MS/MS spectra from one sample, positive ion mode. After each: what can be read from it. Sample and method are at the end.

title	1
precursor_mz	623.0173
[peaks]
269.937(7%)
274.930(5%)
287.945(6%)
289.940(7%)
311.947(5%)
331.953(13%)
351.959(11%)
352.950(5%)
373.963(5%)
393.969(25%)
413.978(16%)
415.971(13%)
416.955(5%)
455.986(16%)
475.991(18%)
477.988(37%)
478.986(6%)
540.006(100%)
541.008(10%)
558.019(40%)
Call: Likely inorganic or metal-containing ion. Eluted at 608 s.

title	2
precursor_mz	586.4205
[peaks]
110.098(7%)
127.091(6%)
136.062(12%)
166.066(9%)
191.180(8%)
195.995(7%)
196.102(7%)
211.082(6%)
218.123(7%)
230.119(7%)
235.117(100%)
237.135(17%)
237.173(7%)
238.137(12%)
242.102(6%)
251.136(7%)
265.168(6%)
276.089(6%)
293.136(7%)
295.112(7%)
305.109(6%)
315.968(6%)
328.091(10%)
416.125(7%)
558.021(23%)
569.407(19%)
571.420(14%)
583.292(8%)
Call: Low-mass fragments fit 110.098 C7H12N+. Eluted at 565 s.

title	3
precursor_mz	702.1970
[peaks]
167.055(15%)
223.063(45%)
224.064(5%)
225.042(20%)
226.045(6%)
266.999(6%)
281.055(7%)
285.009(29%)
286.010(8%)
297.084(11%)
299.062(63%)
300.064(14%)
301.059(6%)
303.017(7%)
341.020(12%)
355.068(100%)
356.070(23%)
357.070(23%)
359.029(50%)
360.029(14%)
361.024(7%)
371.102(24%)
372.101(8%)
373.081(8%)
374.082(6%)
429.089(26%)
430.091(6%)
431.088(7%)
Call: Likely siloxane background ion. Eluted at 772 s.

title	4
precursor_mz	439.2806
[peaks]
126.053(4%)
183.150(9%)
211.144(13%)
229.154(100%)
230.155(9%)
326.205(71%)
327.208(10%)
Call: Formula candidates: C23H39N2O6+, score 0.18. Eluted at 499 s.

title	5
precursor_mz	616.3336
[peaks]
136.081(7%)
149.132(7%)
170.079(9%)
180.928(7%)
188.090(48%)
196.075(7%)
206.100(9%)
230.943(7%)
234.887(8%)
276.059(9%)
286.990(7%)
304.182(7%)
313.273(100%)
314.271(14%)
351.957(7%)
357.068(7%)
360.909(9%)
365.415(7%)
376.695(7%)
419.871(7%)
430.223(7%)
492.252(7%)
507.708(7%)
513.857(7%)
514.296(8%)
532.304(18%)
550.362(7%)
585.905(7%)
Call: Formula candidates: C30H50NO12+, score 0.23. Eluted at 870 s.

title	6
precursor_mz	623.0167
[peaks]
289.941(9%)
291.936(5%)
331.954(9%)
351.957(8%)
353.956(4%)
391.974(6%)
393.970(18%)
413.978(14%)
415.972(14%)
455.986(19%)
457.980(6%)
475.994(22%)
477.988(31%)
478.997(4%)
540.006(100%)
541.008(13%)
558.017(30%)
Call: Likely inorganic or metal-containing ion. Eluted at 1119 s.

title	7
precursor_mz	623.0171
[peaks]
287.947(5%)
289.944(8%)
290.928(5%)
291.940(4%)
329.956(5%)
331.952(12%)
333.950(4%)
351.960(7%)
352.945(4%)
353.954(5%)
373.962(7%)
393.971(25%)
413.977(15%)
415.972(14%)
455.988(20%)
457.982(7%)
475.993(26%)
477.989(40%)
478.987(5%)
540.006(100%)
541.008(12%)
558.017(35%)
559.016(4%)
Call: Likely inorganic or metal-containing ion. Eluted at 287 s.

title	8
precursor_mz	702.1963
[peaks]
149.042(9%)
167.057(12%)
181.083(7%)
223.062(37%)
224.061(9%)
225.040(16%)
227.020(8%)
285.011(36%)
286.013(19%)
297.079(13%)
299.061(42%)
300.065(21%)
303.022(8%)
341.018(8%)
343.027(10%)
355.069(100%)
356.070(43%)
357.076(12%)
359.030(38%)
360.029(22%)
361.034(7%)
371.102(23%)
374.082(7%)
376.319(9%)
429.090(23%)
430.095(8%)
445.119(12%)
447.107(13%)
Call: Likely siloxane background ion. Eluted at 770 s.

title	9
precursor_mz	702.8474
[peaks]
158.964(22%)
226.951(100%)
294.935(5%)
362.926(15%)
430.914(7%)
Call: Likely salt cluster ion: C7H9N2O21Na9K+. Eluted at 853 s.

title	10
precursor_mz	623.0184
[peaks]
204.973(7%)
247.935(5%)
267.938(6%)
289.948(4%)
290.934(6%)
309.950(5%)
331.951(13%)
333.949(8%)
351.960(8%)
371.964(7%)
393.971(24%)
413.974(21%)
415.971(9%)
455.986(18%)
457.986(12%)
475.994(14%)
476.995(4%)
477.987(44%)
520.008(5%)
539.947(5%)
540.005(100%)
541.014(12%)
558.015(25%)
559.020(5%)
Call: Likely inorganic or metal-containing ion. Eluted at 670 s.

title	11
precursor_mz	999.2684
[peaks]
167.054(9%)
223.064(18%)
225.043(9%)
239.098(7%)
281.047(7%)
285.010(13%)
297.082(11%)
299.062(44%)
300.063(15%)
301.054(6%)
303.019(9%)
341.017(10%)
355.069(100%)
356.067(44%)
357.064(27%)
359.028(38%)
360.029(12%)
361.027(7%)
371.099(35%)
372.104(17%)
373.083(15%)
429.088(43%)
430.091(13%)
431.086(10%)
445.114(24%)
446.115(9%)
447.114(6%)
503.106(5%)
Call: Likely siloxane background ion. Eluted at 807 s.

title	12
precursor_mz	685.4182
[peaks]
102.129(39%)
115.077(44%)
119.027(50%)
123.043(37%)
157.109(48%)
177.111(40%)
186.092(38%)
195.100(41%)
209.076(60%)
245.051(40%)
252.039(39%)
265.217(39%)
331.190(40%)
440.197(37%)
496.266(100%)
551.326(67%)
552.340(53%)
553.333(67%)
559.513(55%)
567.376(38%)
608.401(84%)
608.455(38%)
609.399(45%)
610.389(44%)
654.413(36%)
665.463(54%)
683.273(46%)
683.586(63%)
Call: Tentative composition C35H67KO8P+. Another ion of the same compound would help confirm this. Eluted at 761 s.
Annotated peaks: 115.077 C6H11O2+; 123.043 C7H7O2+; 195.100 C11H15O3+; 265.217 C17H29O2+; 551.326 C29H53KO5P+; 553.333 C32H50KO5+; 609.399 C33H63KO5P+ (loss of C2H4O3)

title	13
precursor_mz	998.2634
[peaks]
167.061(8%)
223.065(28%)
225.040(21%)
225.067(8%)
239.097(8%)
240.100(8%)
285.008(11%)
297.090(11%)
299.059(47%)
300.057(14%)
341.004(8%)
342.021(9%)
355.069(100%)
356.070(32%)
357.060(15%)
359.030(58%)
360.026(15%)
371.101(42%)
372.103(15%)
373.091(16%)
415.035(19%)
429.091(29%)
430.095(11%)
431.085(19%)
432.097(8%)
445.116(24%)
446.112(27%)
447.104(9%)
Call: Likely siloxane background ion. Eluted at 811 s.

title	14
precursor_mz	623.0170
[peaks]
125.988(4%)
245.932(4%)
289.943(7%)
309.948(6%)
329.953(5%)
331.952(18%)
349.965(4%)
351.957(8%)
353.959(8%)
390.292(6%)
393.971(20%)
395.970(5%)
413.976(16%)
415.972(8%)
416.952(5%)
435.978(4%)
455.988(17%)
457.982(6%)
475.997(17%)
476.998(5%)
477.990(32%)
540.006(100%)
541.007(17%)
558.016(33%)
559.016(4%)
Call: Likely inorganic or metal-containing ion. Eluted at 701 s.

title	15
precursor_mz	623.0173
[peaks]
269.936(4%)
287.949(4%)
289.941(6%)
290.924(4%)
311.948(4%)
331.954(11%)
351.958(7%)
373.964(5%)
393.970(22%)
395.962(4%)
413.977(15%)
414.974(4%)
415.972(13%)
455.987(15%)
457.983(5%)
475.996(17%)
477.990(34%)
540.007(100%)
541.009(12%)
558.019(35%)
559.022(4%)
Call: Likely inorganic or metal-containing ion. Eluted at 575 s.

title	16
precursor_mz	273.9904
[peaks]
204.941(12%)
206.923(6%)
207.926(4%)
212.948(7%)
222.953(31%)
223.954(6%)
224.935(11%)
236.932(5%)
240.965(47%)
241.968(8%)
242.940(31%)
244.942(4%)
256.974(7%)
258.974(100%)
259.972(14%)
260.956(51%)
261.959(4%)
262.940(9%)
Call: Likely inorganic or metal-containing ion. Eluted at 1080 s.

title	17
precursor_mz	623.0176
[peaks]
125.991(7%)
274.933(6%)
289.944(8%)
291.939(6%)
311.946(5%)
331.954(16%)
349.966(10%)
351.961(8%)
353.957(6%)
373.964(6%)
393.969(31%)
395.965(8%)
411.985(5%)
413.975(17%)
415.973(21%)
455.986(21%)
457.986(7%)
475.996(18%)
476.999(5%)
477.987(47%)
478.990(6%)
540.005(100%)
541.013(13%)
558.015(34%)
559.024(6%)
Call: Likely inorganic or metal-containing ion. Eluted at 866 s.

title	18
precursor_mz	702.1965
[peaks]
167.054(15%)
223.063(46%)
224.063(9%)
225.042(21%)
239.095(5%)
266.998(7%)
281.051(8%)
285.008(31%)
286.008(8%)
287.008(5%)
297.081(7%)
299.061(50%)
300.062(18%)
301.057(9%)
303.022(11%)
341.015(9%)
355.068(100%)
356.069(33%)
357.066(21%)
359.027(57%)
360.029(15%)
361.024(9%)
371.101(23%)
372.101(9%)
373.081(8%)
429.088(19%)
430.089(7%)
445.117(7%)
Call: Likely siloxane background ion. Eluted at 772 s.

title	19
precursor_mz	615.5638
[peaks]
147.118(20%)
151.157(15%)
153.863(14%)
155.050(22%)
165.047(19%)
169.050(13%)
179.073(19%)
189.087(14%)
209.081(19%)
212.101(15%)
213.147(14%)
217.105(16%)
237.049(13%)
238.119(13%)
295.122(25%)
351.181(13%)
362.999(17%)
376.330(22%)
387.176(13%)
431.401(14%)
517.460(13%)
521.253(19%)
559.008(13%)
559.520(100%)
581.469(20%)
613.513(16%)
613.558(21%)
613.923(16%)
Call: Formula candidates: C36H75N2O5+, score 0.10. Eluted at 803 s.

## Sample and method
Species named by the depositors: Colostethus panamansis
Instrument: maXis
Run details: medium: R2A broth; setting: dorsal skin; extract: ethyl acetate
Data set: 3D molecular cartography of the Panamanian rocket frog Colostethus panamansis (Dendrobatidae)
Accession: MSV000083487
